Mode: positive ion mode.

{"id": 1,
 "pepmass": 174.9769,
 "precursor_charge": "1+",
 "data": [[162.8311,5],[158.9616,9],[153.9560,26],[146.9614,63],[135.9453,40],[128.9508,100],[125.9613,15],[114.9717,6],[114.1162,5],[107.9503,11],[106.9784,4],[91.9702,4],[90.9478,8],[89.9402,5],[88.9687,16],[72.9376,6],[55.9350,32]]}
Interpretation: Likely inorganic or metal-containing ion. Retention 5 s.

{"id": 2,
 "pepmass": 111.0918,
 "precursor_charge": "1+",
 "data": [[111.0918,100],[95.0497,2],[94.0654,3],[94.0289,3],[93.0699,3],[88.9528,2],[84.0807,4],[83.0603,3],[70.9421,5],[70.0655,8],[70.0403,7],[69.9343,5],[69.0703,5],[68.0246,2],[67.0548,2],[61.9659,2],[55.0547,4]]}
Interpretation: Ion formula C6H11N2+; adduct and structure open. Retention 13 s.

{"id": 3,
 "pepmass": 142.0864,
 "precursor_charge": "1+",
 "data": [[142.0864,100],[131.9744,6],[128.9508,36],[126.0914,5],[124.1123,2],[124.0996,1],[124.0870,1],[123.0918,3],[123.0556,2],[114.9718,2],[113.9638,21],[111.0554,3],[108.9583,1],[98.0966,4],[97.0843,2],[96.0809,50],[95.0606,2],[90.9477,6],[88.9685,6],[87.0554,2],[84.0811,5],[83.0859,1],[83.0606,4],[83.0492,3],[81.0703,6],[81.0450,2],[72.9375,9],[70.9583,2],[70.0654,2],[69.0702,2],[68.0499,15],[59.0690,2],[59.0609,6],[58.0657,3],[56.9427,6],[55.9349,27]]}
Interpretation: Ion formula C7H12NO2+; adduct and structure open. Retention 19 s.

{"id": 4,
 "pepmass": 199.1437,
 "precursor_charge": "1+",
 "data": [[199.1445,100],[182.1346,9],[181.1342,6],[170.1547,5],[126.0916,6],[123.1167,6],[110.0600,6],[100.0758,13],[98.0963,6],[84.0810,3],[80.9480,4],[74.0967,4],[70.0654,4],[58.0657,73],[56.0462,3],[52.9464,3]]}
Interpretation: Tentative composition C10H19N2O2+. This scan alone may not settle the call. Retention 20 s.
Annotated peaks: 58.0657 C3H8N+ | 70.0654 C4H8N+ | 74.0967 C4H12N+ | 84.0810 C5H10N+ | 98.0963 C6H12N+ | 100.0758 C5H10NO+ | 110.0600 C6H8NO+ | 123.1167 C9H15+ | 126.0916 C7H12NO+ | 181.1342 C10H17N2O+ | 199.1445 C10H19N2O2+ (precursor)
Ranked candidates for C10H15NO2 [M+NH4]+: Etilefrine, CCNCC(O)c1cccc(O)c1 30% | Oxilofrine, CNC(C)C(O)c1ccc(O)cc1 3% | not listed 67%

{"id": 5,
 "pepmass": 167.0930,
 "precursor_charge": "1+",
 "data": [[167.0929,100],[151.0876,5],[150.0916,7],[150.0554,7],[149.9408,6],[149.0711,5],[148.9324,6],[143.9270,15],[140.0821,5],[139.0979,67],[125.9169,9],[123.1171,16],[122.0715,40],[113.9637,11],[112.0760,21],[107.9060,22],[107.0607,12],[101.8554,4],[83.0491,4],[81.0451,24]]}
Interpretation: Likely formula C7H10N4O ([M+H]+, ion C7H11N4O+). Retention 20 s.
Annotated peaks: 81.0451 C4H5N2+ | 107.0607 C6H7N2+ | 112.0760 C6H10NO+ | 122.0715 C6H8N3+ | 139.0979 C6H11N4+ | 140.0821 C6H10N3O+ | 167.0929 C7H11N4O+ (precursor)
Ranked candidates for C7H10N4O [M+H]+: 4-amino-5-formamidomethyl-2-methylpyrimidine, Cc1ncc(CNC=O)c(N)n1 39% | not listed 61%

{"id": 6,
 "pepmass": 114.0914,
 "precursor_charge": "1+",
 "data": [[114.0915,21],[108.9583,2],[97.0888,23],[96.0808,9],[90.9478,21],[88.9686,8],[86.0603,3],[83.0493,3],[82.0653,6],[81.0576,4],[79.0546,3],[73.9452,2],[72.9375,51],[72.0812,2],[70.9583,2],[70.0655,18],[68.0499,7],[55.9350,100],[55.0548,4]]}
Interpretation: Ion formula C6H12NO+; adduct and structure open. Much of the strong signal is not assigned to this ion. Retention 22 s.

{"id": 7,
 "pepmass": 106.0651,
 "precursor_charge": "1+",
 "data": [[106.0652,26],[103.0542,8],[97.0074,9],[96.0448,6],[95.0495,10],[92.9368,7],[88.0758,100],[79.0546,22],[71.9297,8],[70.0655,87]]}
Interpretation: Tentative composition C7H8N+. Retention 23 s.

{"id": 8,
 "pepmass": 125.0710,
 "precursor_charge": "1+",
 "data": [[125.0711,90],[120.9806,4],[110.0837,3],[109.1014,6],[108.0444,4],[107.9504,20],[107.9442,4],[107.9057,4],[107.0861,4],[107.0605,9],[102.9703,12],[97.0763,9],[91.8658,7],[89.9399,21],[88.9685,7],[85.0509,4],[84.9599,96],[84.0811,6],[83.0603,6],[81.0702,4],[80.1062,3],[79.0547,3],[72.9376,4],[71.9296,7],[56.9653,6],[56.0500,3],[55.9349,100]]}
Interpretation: Ion formula C6H9N2O+; adduct and structure open. This scan alone may not settle the call. Retention 34 s.

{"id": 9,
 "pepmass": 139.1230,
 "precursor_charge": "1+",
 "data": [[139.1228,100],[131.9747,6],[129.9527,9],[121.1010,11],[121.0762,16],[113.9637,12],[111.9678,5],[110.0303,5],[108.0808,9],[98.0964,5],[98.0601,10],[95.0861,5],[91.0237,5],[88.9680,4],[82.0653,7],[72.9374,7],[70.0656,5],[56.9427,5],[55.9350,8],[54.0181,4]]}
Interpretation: Tentative composition C8H15N2+. This ion alone may not settle the call. Retention 41 s.

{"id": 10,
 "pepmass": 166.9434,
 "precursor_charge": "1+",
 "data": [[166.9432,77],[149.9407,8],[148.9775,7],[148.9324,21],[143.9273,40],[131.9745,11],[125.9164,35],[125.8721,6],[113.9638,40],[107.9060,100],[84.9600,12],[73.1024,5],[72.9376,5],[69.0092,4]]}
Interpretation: Likely inorganic or metal-containing ion. Retention 43 s.

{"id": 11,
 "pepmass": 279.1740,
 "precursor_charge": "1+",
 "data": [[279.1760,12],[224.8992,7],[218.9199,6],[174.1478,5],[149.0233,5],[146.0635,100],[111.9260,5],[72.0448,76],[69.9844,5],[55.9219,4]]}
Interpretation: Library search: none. Formula candidates: C12H27N2O3S+ (61% of fragment height). If right, neutral C12H26N2O3S, [M+H]+. If C12H27N2O3S+: peaks explained: 146.0635 C6H12NOS+, 72.0448 C3H6NO+. Retention 52 s.

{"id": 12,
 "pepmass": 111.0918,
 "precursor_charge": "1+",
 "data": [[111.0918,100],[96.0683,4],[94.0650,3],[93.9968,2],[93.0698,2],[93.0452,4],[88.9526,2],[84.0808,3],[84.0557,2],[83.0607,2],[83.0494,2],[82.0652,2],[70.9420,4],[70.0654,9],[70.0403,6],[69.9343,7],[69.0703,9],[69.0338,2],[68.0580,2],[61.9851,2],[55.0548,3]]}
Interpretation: Ion formula C6H11N2+; adduct and structure open. Retention 53 s.

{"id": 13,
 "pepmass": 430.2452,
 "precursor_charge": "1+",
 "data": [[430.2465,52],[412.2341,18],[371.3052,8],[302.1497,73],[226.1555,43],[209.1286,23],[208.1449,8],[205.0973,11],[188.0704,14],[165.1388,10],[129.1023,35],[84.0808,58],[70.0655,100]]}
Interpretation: [M+H]+ of C22H31N5O4; probably NCCCCC(N)C(=O)N1CCCC1C(=O)NC(Cc1c[nH]c2ccccc12)C(=O)O or a near isomer. Class: Carboxylic acids and derivatives. Retention 72 s.
Annotated peaks: 70.0655 C4H8N+ | 84.0808 C5H10N+ | 129.1023 C6H13N2O+ | 165.1388 C10H17N2+ | 188.0704 C11H10NO2+ | 205.0973 C11H13N2O2+ | 208.1449 C11H18N3O+ | 209.1286 C11H17N2O2+ | 226.1555 C11H20N3O2+ | 302.1497 C16H20N3O3+ | 412.2341 C22H30N5O3+ | 430.2465 C22H32N5O4+ (precursor)
Ranked candidates for C22H31N5O4 [M+H]+: NCCCCC(N)C(=O)N1CCCC1C(=O)NC(Cc1c[nH]c2ccccc12)C(=O)O 75% | not listed 25%

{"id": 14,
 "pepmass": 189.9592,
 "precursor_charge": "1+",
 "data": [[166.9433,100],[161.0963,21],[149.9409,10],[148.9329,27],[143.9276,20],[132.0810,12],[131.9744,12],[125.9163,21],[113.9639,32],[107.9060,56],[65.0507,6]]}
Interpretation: Likely inorganic or metal-containing ion. Retention 78 s.

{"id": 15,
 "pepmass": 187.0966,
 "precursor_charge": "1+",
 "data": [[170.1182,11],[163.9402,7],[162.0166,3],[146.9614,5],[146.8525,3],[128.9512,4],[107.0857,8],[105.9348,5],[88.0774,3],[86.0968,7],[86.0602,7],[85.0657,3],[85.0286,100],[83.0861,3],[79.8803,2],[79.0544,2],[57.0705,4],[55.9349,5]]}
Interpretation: Tentative composition C9H15O4+. Retention 89 s.
Annotated peaks: 85.0286 C4H5O2+ | 107.0857 C8H11+

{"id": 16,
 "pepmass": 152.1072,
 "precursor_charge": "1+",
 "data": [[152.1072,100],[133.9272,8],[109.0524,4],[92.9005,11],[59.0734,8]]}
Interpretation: Likely formula C9H13NO ([M+H]+, ion C9H14NO+). Retention 97 s.

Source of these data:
Sample origin: Pseudomonas psychrophila
MS platform: Q Exactive
Preparation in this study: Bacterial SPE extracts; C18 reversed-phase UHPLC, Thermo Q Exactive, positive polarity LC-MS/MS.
Dose: 3 mM
Treatment: 3 mM iron added
Method: C18 RP, positive, Q Exactive
Data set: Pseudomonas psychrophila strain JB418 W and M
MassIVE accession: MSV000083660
